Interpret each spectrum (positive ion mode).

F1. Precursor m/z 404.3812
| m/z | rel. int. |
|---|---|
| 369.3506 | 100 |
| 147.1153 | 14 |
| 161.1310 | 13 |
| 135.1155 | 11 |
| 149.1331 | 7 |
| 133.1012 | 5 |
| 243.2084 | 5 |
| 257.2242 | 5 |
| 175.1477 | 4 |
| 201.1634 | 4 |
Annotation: Fragments with one fitting formula: 149.1331 C11H17+, 133.1012 C10H13+. Formula: undetermined. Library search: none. Retention 367 s.

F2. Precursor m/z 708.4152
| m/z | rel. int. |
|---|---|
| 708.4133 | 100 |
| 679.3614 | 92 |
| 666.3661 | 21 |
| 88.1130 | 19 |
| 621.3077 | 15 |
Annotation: Neutral losses: C3H6 to 666.3661. Fragments with one fitting formula: 88.1130 C5H14N+. Formula: undetermined. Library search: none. Retention 301 s.

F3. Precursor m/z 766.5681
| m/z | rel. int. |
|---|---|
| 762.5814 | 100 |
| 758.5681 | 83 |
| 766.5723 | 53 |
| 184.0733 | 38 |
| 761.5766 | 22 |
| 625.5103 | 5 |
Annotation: Best ion formula, uncertain: C44H81NO7P+. Some main peaks are unassigned, so the spectrum may be mixed. Retention 384 s.

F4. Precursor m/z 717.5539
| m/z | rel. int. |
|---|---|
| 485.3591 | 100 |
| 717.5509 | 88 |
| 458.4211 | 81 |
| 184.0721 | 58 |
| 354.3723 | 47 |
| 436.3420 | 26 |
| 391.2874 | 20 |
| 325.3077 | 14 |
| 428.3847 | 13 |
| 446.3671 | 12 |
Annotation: C39H78N2O7P+; most likely C39H77N2O7P as [M+H]+. No structure assigned. A better scan would help confirm this. Retention 306 s.
Annotated peaks: 184.0721 = C5H15NO4P+ | 325.3077 = C21H41O2+ | 354.3723 = C23H48NO+ | 436.3420 = C26H46NO4+ | 458.4211 = C27H56NO4+ | 717.5509 = C39H78N2O7P+ (precursor)

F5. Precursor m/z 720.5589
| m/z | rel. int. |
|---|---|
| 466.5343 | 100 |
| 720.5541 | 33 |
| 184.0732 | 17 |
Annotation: Tentative formulas, best first: C39H78NO10+ (93% of fragment height). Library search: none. Retention 383 s.

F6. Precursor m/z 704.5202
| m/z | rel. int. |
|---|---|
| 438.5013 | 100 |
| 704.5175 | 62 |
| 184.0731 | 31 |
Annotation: Likely the lipid PC 30:1 (C38H74NO8P, [M+H]+). Retention 336 s.
Annotated peaks: 184.0731 = C5H15NO4P+ | 438.5013 = C30H64N+ | 704.5175 = C38H75NO8P+ (precursor)

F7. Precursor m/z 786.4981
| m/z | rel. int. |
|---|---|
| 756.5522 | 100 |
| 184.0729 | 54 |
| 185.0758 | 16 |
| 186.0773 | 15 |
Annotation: Best ion formula, uncertain: C43H74NNaO8P+. Another ion of the same compound would help confirm this. Retention 381 s.

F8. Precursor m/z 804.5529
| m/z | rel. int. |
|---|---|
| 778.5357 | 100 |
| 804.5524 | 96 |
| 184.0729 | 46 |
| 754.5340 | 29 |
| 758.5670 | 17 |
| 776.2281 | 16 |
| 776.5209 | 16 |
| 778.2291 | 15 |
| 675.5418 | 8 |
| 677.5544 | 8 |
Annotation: Best ion formula, uncertain: C46H79NO8P+. Retention 332 s.
Annotated peaks: 184.0729 = C5H15NO4P+ | 677.5544 = C45H73O4+ (CH6NO4P lost) | 754.5340 = C42H77NO8P+ (C4H2 lost) | 776.5209 = C44H75NO8P+ (C2H4 lost) | 778.5357 = C44H77NO8P+ (C2H2 lost) | 804.5524 = C46H79NO8P+ (precursor)

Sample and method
Sample origin: Homo sapiens
Material: plasma
Project: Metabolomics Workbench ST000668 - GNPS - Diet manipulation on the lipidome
Keywords: Metabolomics Workbench, ST000668, MS analysis
